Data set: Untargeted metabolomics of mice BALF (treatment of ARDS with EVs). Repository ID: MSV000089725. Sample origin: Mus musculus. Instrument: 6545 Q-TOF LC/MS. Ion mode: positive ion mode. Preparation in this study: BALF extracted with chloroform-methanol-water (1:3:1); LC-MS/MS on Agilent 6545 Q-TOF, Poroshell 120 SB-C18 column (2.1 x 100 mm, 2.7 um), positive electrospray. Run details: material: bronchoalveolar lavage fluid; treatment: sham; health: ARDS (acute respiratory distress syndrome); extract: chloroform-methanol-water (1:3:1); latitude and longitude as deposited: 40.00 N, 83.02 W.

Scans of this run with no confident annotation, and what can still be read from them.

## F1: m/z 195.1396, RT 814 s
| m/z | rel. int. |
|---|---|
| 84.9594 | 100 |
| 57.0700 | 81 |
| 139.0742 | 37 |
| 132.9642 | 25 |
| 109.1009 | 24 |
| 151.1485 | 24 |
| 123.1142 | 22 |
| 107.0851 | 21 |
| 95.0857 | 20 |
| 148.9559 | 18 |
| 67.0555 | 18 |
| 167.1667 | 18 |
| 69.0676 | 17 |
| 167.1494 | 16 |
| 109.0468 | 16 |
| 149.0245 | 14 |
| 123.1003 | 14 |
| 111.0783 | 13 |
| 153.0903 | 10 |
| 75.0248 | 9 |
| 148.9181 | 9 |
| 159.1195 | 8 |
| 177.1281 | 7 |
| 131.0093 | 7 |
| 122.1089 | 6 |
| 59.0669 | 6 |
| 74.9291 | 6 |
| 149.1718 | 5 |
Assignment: Fragments: 151.1485 C11H19+, 109.1009 C8H13+, 107.0851 C8H11+, 57.0700 C4H9+. Ion C12H19O2+, likely [M+H]+ of C12H18O2; structure open. Some main peaks are unassigned, so the spectrum may be mixed.

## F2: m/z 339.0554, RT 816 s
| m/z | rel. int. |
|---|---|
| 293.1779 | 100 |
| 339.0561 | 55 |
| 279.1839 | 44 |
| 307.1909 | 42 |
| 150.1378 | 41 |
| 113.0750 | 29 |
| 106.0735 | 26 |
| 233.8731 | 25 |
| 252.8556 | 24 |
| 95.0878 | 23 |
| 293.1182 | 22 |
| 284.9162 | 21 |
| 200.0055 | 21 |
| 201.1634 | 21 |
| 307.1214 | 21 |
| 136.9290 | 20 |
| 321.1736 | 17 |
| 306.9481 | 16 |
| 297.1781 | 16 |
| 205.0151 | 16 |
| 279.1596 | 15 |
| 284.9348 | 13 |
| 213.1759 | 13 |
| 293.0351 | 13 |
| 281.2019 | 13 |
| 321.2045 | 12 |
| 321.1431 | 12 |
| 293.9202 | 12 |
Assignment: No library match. Formula: undetermined.

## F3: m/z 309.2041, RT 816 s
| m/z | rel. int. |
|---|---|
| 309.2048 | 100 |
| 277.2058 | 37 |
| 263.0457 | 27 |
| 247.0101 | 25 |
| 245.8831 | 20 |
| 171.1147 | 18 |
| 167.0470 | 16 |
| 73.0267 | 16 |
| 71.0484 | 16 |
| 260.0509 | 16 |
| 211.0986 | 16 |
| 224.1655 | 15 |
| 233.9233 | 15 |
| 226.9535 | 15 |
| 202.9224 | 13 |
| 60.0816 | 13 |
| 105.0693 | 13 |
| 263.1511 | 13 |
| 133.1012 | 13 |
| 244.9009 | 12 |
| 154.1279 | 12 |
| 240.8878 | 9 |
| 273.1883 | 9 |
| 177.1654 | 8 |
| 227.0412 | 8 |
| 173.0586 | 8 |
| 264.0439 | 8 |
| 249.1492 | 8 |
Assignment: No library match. Formula: undetermined.
